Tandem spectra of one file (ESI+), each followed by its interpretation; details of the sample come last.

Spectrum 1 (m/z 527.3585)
509.347 56 C29H49O7+ (H2O lost)
325.237 29
259.154 41 C13H23O5+
251.201 41 C16H27O2+
227.128 25 C12H19O4+
203.128 25 C10H19O4+
189.112 17 C9H17O4+
155.107 15 C9H15O2+
135.117 15 C10H15+
125.096 100 C8H13O+
121.101 14 C9H13+
109.102 20 C8H13+
107.086 21 C8H11+
97.102 40 C7H13+
95.086 18 C7H11+
81.070 24 C6H9+
67.055 18 C5H7+
55.055 16 C4H7+
Annotation: Ion formula probably C29H51O8+. Retention time: 10.2 min.

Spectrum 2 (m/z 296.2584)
296.259 19 C18H34NO2+ precursor
279.232 50 C18H31O2+ (NH3 lost)
261.221 13 C18H29O+ (H2O + NH3 lost)
251.237 11 C17H31O+ (CH3NO lost)
236.201 11 C15H26NO+ (C3H8O lost)
183.138 34 C11H19O2+
141.127 100 C9H17O+
139.112 15 C9H15O+
123.117 20 C9H15+
121.101 34 C9H13+
95.086 21 C7H11+
93.070 11 C7H9+
81.070 40 C6H9+
72.081 10
71.086 68 C5H11+
69.071 14 C5H9+
67.055 24 C5H7+
57.071 52 C4H9+
Annotation: Ion C18H34NO2+, likely [M+NH4]+ of C18H30O2; structure open. (p = 0.70). Retention time: 10.2 min.

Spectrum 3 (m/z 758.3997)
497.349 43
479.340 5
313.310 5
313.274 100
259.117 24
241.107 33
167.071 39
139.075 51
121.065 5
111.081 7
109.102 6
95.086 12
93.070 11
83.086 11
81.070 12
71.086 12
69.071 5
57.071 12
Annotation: Low-mass fragments fit 121.065 C8H9O+, 111.081 C7H11O+, 109.102 C8H13+, 95.086 C7H11+, 93.070 C7H9+, 83.086 C6H11+, 81.070 C6H9+, 71.086 C5H11+. Formula: undetermined. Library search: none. Retention time: 10.3 min.

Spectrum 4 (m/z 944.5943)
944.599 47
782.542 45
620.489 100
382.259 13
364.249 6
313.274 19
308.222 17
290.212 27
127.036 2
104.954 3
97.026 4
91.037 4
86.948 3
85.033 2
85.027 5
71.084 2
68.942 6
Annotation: Precursor loses C6H10O5 to 782.542, C12H20O10 to 620.489. Formula: undetermined. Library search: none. Retention time: 10.3 min.

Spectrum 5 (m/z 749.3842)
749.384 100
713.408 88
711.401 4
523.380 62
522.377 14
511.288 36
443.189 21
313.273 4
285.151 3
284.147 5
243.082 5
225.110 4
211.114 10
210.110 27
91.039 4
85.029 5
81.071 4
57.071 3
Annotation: Precursor loses HCl to 713.408. Low-mass fragments fit 85.029 C4H5O2+. Formula: undetermined. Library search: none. Retention time: 10.3 min.

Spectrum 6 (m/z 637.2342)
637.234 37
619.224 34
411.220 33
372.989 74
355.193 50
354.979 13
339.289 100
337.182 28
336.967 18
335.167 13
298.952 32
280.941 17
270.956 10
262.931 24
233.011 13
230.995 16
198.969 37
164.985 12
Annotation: Precursor loses H2O to 619.224. Formula: undetermined. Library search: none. Retention time: 10.4 min.

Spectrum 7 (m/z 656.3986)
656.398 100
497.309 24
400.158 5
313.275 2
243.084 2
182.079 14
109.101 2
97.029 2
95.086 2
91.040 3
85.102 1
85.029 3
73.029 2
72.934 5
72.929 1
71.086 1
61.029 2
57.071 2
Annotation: Low-mass fragments fit 109.101 C8H13+, 97.029 C5H5O2+, 95.086 C7H11+, 91.040 C3H7O3+, 85.102 C6H13+, 85.029 C4H5O2+, 73.029 C3H5O2+, 71.086 C5H11+, 61.029 C2H5O2+. Formula: undetermined. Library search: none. Retention time: 10.5 min.

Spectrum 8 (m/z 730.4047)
539.289 6 C25H47O10S+
469.352 78
439.127 7
313.274 100
239.237 8 C16H31O+
231.123 85 C11H19O5+
213.112 97 C11H17O4+
175.097 49 C8H15O4+
157.086 16 C8H13O3+
111.081 21 C7H11O+
109.102 6 C8H13+
95.086 9 C7H11+
85.102 7 C6H13+
83.086 30 C6H11+
81.070 5 C6H9+
71.086 10 C5H11+
69.070 6 C5H9+
57.071 11 C4H9+
Annotation: Ion formula probably C33H64NO14S+. Class: Glycerolipids. (p = 0.90). Retention time: 10.5 min.

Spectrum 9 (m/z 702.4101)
702.415 65 C32H64NO13S+ precursor
498.312 9 C23H48NO8S+
441.358 65
313.274 100
239.238 11 C16H31O+
227.201 27 C14H27O2+
203.128 32 C10H19O4+
129.091 23 C7H13O2+
111.081 17 C7H11O+
109.101 8 C8H13+
95.086 14 C7H11+
89.060 6 C4H9O2+
85.102 11 C6H13+
83.086 31 C6H11+
81.070 9 C6H9+
71.086 14 C5H11+
69.071 7 C5H9+
57.071 14 C4H9+
Annotation: Ion formula probably C32H64NO13S+. (p = 0.51). Retention time: 10.5 min.

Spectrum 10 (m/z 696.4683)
534.416 100 C32H56NO5+
499.363 18 C28H51O7+
313.274 75 C19H37O3+
296.186 28 C16H26NO4+
278.175 8
261.133 7 C12H21O6+
243.123 9 C12H19O5+
222.149 10 C13H20NO2+
204.138 70 C13H18NO+
176.143 6 C12H18N+
151.075 13 C9H11O2+
123.081 9 C8H11O+
95.086 10 C7H11+
85.102 7 C6H13+
83.086 7 C6H11+
81.070 7 C6H9+
71.086 12 C5H11+
57.071 11 C4H9+
Annotation: Ion formula probably C38H66NO10+. (p = 0.53). Retention time: 10.6 min.

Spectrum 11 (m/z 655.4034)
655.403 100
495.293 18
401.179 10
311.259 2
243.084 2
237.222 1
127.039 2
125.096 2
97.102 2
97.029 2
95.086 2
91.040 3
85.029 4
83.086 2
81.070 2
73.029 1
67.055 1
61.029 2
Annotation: Low-mass fragments fit 127.039 C6H7O3+, 125.096 C8H13O+, 97.102 C7H13+, 97.029 C5H5O2+, 95.086 C7H11+, 91.040 C3H7O3+, 85.029 C4H5O2+, 83.086 C6H11+, 81.070 C6H9+, 73.029 C3H5O2+. Formula candidates: C33H60NaO11+ (88% of fragment height). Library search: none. Retention time: 10.7 min.

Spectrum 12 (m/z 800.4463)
539.395 60
313.274 100
301.165 52 C15H25O6+
283.154 16 C15H23O5+
245.138 35 C12H21O5+
227.128 18 C12H19O4+
191.107 7 C12H15O2+
181.122 11 C11H17O2+
163.112 14 C11H15O+
139.112 9 C9H15O+
135.117 7 C10H15+
121.101 12 C9H13+
109.102 6 C8H13+
95.086 9 C7H11+
85.102 6 C6H13+
81.070 6 C6H9+
71.086 9 C5H11+
57.071 13 C4H9+
Annotation: Ion formula probably C37H70NO15S+. (p = 0.75). Retention time: 10.7 min.

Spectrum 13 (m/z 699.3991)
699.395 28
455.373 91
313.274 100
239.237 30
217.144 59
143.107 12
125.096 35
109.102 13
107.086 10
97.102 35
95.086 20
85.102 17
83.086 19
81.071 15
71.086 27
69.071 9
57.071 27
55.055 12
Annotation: Low-mass fragments fit 143.107 C8H15O2+, 125.096 C8H13O+, 109.102 C8H13+, 107.086 C8H11+, 97.102 C7H13+, 95.086 C7H11+, 85.102 C6H13+, 83.086 C6H11+, 81.071 C6H9+, 71.086 C5H11+, 69.071 C5H9+. Formula: undetermined. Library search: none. Retention time: 10.8 min.

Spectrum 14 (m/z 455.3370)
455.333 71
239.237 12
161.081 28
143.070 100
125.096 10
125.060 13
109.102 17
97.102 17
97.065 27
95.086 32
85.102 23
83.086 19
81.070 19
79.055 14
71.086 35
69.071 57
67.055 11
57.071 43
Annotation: Low-mass fragments fit 143.070 C7H11O3+, 125.096 C8H13O+, 125.060 C7H9O2+, 109.102 C8H13+, 97.102 C7H13+, 97.065 C6H9O+, 95.086 C7H11+, 85.102 C6H13+, 83.086 C6H11+, 81.070 C6H9+, 79.055 C6H7+, 71.086 C5H11+, 69.071 C5H9+, 67.055 C5H7+. Formula: undetermined. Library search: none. Retention time: 10.8 min.

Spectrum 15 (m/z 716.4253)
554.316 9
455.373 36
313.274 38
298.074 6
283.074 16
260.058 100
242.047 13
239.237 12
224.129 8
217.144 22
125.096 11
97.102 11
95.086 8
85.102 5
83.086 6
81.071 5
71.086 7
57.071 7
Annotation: Low-mass fragments fit 125.096 C8H13O+, 97.102 C7H13+, 95.086 C7H11+, 83.086 C6H11+, 81.071 C6H9+, 71.086 C5H11+. Formula: undetermined. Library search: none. Retention time: 10.8 min.

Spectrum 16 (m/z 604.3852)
475.232 3
263.164 67 C16H23O3+
219.138 9 C14H19O2+
207.102 59 C12H15O3+
177.128 100 C12H17O+
163.076 15 C10H11O2+
121.065 16 C8H9O+
87.045 38 C4H7O2+
Annotation: Likely Cc1cc(CCC(=O)OCCOCCOCCOC(=O)CCc2cc(C)c(O)c(C(C)(C)C)c2)cc(C(C)(C)C)c1O (C34H50O8, [M+NH4]+). (p = 0.85). Retention time: 10.8 min.
Structure candidates for C34H50O8 [M+NH4]+, most likely first: Cc1cc(CCC(=O)OCCOCCOCCOC(=O)CCc2cc(C)c(O)c(C(C)(C)C)c2)cc(C(C)(C)C)c1O: 0.85; none of these: 0.15

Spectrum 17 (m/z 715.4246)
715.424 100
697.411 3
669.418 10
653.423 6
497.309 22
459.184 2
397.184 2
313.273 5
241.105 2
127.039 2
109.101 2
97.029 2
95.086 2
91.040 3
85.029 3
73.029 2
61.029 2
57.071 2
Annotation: Low-mass fragments fit 127.039 C6H7O3+, 109.101 C8H13+, 97.029 C5H5O2+, 95.086 C7H11+, 91.040 C3H7O3+, 85.029 C4H5O2+, 73.029 C3H5O2+. Formula: undetermined. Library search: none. Retention time: 10.9 min.

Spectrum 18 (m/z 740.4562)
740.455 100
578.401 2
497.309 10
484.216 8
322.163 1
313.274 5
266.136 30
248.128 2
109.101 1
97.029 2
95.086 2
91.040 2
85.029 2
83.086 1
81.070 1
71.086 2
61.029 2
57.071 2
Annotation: Low-mass fragments fit 97.029 C5H5O2+, 95.086 C7H11+, 91.040 C3H7O3+, 85.029 C4H5O2+, 71.086 C5H11+, 61.029 C2H5O2+. Formula: undetermined. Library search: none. Retention time: 10.9 min.

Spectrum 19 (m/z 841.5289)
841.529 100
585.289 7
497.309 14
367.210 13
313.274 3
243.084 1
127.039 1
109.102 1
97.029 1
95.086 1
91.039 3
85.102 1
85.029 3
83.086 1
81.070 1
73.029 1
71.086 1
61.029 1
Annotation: Low-mass fragments fit 127.039 C6H7O3+, 109.102 C8H13+, 97.029 C5H5O2+, 95.086 C7H11+, 91.039 C3H7O3+, 85.102 C6H13+, 85.029 C4H5O2+, 83.086 C6H11+, 81.070 C6H9+, 73.029 C3H5O2+, 71.086 C5H11+. Formula: undetermined. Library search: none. Retention time: 10.9 min.

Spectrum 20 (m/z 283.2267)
251.201 52 C16H27O2+ (CH4O lost)
233.190 13 C16H25O+ (CH6O2 lost)
223.206 22 C15H27O+ (C2H4O2 lost)
155.107 89 C9H15O2+
141.127 29 C9H17O+
141.091 39 C8H13O2+
135.117 15 C10H15+
121.102 28 C9H13+
113.096 100 C7H13O+
109.102 20 C8H13+
99.081 29 C6H11O+
95.086 43 C7H11+
89.060 12
85.102 61 C6H13+
81.070 33 C6H9+
71.086 21 C5H11+
67.055 20 C5H7+
57.071 14 C4H9+
Annotation: A weak lead: FA 16:2;O methyl ester, C17H30O3, [M+H]+. (p = 0.60). Retention time: 10.9 min.

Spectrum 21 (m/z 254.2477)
254.248 100 C16H32NO+ precursor
237.221 30 C16H29O+ (NH3 lost)
219.211 40 C16H27+ (H2O + NH3 lost)
149.133 16
135.117 22 C10H15+
121.101 17 C9H13+
114.092 20 C6H12NO+
111.117 14 C8H15+
111.081 13 C7H11O+
109.101 17 C8H13+
100.076 17 C5H10NO+
97.102 39 C7H13+
95.086 20 C7H11+
83.086 53 C6H11+
81.070 21 C6H9+
71.086 17 C5H11+
69.071 41 C5H9+
57.071 25 C4H9+
Annotation: Ion C16H32NO+, likely [M+H]+ of C16H31NO; structure open. Class: Fatty Acyls. (p = 0.75). Retention time: 11.0 min.

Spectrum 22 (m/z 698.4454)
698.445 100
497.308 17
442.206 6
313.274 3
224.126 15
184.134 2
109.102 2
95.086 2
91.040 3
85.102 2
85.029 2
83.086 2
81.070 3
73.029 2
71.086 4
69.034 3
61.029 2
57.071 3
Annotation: Low-mass fragments fit 109.102 C8H13+, 95.086 C7H11+, 91.040 C3H7O3+, 85.102 C6H13+, 85.029 C4H5O2+, 83.086 C6H11+, 81.070 C6H9+, 71.086 C5H11+, 69.034 C4H5O+. Formula: undetermined. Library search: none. Retention time: 11.0 min.

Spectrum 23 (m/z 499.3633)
481.352 47
313.273 58
243.123 36 C12H19O5+
187.097 32 C9H15O4+
169.086 13 C9H13O3+
151.076 22 C9H11O2+
141.091 27 C8H13O2+
123.081 100 C8H11O+
109.101 12 C8H13+
105.070 10 C8H9+
95.086 41 C7H11+
89.060 11
85.102 12 C6H13+
83.086 10 C6H11+
81.070 30 C6H9+
79.055 10 C6H7+
71.086 20 C5H11+
57.071 23 C4H9+
Annotation: Ion formula probably C28H51O7+. Retention time: 11.0 min.

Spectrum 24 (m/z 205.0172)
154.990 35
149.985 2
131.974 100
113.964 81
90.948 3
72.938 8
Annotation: Likely inorganic or metal-containing ion. (p = 0.80). Retention time: 11.1 min.

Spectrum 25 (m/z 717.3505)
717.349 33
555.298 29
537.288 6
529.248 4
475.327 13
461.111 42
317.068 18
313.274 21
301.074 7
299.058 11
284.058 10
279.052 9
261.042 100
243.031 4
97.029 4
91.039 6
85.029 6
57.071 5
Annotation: Precursor loses C6H10O5 to 555.298. Low-mass fragments fit 91.039 C3H7O3+, 85.029 C4H5O2+. Formula: undetermined. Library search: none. Retention time: 11.1 min.

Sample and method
Source given for the study: environmental samples
Extract: PPL solid-phase extraction
Method: laboratory 7
Material: algae extract
Project: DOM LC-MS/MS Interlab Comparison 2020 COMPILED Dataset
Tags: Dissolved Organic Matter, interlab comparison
